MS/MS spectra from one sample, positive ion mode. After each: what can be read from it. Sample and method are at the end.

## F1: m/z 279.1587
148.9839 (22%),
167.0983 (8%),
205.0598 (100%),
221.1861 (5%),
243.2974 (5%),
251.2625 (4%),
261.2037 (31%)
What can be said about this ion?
Ion formula C16H23O4+; adduct and structure open. This scan alone may not settle the call. Some main peaks are unassigned, so the spectrum may be mixed. tR 1220 s.

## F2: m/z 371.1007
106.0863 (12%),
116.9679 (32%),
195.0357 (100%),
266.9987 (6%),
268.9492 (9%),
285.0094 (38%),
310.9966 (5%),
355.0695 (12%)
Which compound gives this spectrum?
Reads as siloxane background ion. This scan alone may not settle the call. (p = 0.93). tR 1245 s.

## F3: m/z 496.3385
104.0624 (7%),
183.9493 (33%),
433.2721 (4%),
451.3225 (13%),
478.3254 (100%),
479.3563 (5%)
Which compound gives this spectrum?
Ion formula C24H51NO7P+; adduct and structure open. This scan alone may not settle the call. tR 1247 s.

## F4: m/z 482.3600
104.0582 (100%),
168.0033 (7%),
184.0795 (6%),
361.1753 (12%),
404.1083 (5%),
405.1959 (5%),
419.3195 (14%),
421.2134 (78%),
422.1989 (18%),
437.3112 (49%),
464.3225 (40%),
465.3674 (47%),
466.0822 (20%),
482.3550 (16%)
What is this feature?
Ion formula C24H53NO6P+; adduct and structure open. This scan alone may not settle the call. Some main peaks are unassigned, so the spectrum may be mixed. tR 1253 s.

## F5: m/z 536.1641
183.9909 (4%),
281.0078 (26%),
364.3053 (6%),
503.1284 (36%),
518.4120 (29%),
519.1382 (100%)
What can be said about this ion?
Reads as siloxane background ion. This scan alone may not settle the call. (p = 0.93). tR 1263 s.

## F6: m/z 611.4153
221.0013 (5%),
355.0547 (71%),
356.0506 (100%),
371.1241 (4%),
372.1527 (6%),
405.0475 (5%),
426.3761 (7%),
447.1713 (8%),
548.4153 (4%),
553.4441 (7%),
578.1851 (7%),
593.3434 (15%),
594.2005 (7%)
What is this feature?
Reads as siloxane background ion. This scan alone may not settle the call. (p = 0.93). tR 1269 s.

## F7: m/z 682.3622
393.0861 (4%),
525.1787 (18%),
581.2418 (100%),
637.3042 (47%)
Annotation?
Losses from the precursor: C2H7N to 637.3042. Ranked ion formulas (unconfirmed): C31H56NO15+ (score 0.60, explains 96%). If C31H56NO15+: main product ions: 637.3042 C29H49O15+, 581.2418 C25H41O15+, 525.1787 C21H33O15+, 393.0861 C11H21O15+. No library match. tR 1270 s.

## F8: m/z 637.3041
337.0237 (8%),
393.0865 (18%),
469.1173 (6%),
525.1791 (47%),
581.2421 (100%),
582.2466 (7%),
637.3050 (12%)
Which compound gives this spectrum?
[M+H]+ of C33H50O8P2; best candidate, uncertain: CC(C)(C)c1ccc(OP2(=O)OCC3(CO2)COP(=O)(Oc2ccc(C(C)(C)C)cc2C(C)(C)C)OC3)c(C(C)(C)C)c1. This scan alone may not settle the call. (p = 0.55). tR 1271 s.
Possible structures for C33H50O8P2 [M+H]+ (probability): CC(C)(C)c1ccc(OP2(=O)OCC3(CO2)COP(=O)(Oc2ccc(C(C)(C)C)cc2C(C)(C)C)OC3)c(C(C)(C)C)c1 (55%) | not listed (45%)
Peak formulas, by exact mass: m/z 337.0237 C11H15O8P2+ | m/z 393.0865 C15H23O8P2+ | m/z 469.1173 C21H27O8P2+ | m/z 525.1791 C25H35O8P2+ | m/z 581.2421 C29H43O8P2+ (C4H8 lost) | m/z 637.3050 C33H51O8P2+ precursor

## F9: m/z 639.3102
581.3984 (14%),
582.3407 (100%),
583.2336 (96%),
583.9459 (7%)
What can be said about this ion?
Ion formula probably C33H51O8P2+. The selected precursor is its M+2 isotope peak. tR 1278 s.

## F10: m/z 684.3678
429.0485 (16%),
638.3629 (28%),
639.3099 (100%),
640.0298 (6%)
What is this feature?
Reads as siloxane background ion. This scan alone may not settle the call. (p = 0.93). tR 1279 s.

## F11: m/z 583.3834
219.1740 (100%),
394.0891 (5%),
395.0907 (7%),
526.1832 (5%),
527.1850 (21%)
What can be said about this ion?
Ranked ion formulas (unconfirmed): C32H55O9+ (score 0.10, explains 37%). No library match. tR 1287 s.

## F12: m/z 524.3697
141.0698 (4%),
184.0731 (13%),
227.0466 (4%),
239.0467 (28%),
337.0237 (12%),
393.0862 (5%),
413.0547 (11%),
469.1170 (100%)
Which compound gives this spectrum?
Ion formula C26H55NO7P+; adduct and structure open. Some main peaks are unassigned, so the spectrum may be mixed. tR 1293 s.

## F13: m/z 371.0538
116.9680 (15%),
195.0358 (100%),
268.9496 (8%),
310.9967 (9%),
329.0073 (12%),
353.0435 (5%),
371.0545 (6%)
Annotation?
Reads as metal adduct ion. (p = 0.78). tR 1318 s.

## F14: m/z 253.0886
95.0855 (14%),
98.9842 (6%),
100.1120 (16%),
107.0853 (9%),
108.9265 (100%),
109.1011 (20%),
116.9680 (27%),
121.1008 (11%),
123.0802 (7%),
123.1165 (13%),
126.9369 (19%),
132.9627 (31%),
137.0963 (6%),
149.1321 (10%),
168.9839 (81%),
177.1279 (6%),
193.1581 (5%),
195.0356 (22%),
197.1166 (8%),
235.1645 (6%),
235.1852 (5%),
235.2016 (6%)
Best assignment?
Low-mass fragments fit 149.1321 C11H17+, 137.0963 C9H13O+, 123.1165 C9H15+, 121.1008 C9H13+, 109.1011 C8H13+, 107.0853 C8H11+, 95.0855 C7H11+. No confident formula. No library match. tR 1322 s.

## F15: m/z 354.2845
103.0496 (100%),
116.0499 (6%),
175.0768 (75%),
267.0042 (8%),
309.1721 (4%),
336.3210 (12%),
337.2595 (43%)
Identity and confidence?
Losses from the precursor: NH3 to 337.2595. Low-mass fragments fit 116.0499 C8H6N+, 103.0496 C3H7N2O2+. No confident formula. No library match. tR 1324 s.

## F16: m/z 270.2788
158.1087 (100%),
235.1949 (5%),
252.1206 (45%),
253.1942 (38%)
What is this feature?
Ion formula probably C17H36NO+. Some main peaks are unassigned, so the spectrum may be mixed. tR 1326 s.

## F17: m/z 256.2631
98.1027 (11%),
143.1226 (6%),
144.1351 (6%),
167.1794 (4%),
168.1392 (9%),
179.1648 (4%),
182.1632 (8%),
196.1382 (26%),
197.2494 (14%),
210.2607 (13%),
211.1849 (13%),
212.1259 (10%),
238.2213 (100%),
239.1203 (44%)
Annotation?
Ion formula probably C16H34NO+. This scan alone may not settle the call. Some main peaks are unassigned, so the spectrum may be mixed. tR 1327 s.

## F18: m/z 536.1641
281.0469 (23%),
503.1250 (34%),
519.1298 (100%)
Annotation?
Reads as siloxane background ion. This scan alone may not settle the call. (p = 0.93). tR 1331 s.

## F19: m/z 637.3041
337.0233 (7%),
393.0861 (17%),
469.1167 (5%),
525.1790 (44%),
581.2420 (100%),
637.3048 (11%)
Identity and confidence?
Losses from the precursor: C4H8 to 581.2420. Ranked ion formulas (unconfirmed): C27H50NaO15+ (score 0.36, explains 100%). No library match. tR 1333 s.

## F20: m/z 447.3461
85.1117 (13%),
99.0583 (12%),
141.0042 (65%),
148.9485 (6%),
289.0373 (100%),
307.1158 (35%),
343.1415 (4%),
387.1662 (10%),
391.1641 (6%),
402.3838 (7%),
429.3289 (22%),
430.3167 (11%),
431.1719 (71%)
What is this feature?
Ion formula probably C28H47O4+. This scan alone may not settle the call. Some main peaks are unassigned, so the spectrum may be mixed. tR 1340 s.

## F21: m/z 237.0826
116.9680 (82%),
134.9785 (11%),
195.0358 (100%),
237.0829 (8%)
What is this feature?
Reads as calcium adduct ion (CaC8H21O3S+). (p = 0.93). tR 1342 s.

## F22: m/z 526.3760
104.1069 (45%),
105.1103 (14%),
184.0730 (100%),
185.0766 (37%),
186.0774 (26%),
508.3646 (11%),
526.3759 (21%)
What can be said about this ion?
Ion formula C26H55NO7P+; adduct and structure open. Class: Glycerophospholipids. The selected precursor is its M+2 isotope peak. (p = 0.91). tR 1354 s.

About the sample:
Organism: Mus musculus
MS platform: LTQ Orbitrap Velos Pro
Study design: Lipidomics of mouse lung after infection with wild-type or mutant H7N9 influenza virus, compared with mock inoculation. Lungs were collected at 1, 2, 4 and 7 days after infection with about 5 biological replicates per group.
Time: 2 days
Material: lung
Method: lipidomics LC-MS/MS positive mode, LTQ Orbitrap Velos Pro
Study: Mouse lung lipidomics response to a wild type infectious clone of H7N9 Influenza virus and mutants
Tags: omics, lipidomics, H7N9
